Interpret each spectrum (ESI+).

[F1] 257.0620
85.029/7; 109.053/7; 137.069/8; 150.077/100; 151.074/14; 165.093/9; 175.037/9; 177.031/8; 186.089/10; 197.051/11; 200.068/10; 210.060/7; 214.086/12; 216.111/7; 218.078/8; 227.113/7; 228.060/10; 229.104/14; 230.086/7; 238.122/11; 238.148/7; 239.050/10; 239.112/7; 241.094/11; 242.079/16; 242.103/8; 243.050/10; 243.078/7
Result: Fragments with one fitting formula: 85.029 C4H5O2+. Observed at 149 s.

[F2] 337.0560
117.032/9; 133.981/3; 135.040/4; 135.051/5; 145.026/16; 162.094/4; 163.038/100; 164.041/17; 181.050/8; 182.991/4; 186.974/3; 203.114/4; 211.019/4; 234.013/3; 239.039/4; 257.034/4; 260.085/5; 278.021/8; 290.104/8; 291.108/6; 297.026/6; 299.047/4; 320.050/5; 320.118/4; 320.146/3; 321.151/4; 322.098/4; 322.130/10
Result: C15H13O9+; most likely C15H12O9 as [M+H]+. No structure assigned. A better scan would help confirm this. Confidence 0.75. Observed at 153 s.
Fragment ions: m/z 163.038 C9H7O3+; m/z 181.050 C9H9O4+; m/z 297.026 C12H9O9+

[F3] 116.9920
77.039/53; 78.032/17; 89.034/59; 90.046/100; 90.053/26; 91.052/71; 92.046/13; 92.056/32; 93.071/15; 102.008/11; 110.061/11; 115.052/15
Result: Unassigned. Observed at 153 s.

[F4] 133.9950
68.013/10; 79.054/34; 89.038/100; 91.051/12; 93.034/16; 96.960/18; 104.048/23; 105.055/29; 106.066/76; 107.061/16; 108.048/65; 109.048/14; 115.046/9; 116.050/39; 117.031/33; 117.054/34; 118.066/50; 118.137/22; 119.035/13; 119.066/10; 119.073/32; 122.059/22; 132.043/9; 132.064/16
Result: Unassigned. Observed at 154 s.

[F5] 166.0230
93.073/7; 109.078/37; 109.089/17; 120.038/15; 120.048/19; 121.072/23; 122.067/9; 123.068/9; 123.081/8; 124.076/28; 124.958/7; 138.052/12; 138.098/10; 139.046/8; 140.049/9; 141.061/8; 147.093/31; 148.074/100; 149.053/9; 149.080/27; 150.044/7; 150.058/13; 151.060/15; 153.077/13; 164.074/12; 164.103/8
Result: No annotation. Observed at 156 s.

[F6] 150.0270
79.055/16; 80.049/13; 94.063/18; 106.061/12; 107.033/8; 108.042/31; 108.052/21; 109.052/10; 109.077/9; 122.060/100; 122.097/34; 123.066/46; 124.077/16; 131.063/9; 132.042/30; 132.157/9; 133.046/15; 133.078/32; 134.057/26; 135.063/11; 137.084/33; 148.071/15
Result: No confident match or formula. Observed at 156 s.

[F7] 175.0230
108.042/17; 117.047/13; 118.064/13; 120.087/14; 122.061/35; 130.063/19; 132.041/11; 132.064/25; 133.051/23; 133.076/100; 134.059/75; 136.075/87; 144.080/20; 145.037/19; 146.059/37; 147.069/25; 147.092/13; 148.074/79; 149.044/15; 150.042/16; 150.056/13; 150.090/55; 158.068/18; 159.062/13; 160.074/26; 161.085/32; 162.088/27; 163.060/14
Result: No annotation. Observed at 158 s.

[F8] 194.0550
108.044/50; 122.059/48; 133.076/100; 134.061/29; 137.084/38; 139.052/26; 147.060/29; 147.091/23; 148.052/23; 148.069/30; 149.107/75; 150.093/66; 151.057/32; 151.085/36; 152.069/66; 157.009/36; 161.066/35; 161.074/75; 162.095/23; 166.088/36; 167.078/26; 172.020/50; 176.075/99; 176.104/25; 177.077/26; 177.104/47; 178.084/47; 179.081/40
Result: Fragments with one fitting formula: 108.044 C6H6NO+. Observed at 159 s.

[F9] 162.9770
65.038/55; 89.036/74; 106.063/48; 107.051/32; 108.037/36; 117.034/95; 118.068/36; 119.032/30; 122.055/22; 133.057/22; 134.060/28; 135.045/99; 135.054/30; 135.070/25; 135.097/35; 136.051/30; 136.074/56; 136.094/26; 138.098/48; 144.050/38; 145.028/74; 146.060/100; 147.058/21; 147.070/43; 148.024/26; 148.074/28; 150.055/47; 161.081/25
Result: No confident match or formula. Observed at 161 s.

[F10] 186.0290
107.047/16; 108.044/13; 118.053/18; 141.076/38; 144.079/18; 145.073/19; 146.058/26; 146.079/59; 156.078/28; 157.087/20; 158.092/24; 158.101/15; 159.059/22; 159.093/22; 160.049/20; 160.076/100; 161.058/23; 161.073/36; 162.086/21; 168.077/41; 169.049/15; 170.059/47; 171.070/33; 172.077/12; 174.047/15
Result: Unknown. Observed at 163 s.

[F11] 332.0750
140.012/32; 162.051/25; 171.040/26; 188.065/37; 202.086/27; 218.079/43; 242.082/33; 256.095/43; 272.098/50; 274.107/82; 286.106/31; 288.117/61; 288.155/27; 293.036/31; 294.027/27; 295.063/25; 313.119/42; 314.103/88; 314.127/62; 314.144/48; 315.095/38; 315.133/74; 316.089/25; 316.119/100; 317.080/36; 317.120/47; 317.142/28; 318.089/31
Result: Fragments with one fitting formula: 171.040 C6H7N2O4+. Observed at 166 s.

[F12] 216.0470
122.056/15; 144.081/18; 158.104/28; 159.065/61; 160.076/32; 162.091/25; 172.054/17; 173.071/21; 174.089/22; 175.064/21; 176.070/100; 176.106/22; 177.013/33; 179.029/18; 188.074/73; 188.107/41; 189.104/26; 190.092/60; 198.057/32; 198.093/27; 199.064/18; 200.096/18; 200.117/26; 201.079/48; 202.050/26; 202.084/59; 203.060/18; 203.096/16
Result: Fragments with one fitting formula: 144.081 C10H10N+. Observed at 167 s.

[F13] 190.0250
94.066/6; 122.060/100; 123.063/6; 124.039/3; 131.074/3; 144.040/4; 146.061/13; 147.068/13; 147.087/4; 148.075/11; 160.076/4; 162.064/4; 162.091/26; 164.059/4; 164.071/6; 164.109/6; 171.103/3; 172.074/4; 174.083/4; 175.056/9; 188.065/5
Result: Fragments with one fitting formula: 122.060 C7H8NO+, 94.066 C6H8N+. Observed at 167 s.

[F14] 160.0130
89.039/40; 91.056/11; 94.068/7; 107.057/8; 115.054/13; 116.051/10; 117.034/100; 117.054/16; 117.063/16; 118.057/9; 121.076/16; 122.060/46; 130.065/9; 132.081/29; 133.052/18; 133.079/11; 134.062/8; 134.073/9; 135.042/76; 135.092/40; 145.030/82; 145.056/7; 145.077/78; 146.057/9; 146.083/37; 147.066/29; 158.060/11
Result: Fragments with one fitting formula: 89.039 C7H5+. Observed at 167 s.

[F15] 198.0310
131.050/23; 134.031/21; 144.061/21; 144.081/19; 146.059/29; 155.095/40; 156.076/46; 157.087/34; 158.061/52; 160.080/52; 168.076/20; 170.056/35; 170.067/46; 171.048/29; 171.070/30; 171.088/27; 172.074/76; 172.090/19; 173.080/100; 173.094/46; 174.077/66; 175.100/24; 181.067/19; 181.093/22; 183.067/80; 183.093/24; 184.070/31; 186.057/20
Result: Unassigned. Observed at 168 s.

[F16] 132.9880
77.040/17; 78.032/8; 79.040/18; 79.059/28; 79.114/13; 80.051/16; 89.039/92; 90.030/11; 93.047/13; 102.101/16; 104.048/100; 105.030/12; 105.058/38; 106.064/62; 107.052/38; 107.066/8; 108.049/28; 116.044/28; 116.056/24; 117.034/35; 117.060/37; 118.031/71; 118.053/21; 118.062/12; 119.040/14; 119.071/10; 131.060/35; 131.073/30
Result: No confident match or formula. Observed at 169 s.

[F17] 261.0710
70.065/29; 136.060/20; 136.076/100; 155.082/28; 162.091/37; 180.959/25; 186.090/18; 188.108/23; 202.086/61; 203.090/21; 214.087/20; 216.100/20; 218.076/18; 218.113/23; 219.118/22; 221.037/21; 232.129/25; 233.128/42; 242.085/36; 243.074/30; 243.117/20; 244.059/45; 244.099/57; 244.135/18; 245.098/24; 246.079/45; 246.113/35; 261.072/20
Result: Fragments with one fitting formula: 155.082 C7H11N2O2+, 70.065 C4H8N+. Commonly read as 70.065 (proline immonium), though other structures fit. Observed at 170 s.

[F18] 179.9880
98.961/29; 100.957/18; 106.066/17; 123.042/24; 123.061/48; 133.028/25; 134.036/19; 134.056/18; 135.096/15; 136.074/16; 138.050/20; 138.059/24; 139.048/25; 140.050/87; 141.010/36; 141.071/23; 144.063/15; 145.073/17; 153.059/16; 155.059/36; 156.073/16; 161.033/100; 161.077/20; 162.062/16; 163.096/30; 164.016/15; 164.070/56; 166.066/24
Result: Not annotated. Observed at 172 s.

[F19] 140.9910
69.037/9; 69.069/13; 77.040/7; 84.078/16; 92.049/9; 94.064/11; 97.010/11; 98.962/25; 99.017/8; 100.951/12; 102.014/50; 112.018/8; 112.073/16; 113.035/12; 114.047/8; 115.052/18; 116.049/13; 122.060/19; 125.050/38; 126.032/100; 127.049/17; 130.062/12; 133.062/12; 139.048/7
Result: No confident match or formula. Observed at 176 s.

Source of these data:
Sample origin: Lecanicillium psalliotae
Instrument: Xevo TQ MS
Strain: H35
Medium: coffee
Title: L psaliote H35 pure compared on three substrates
Tags: Hyperparasite fungi
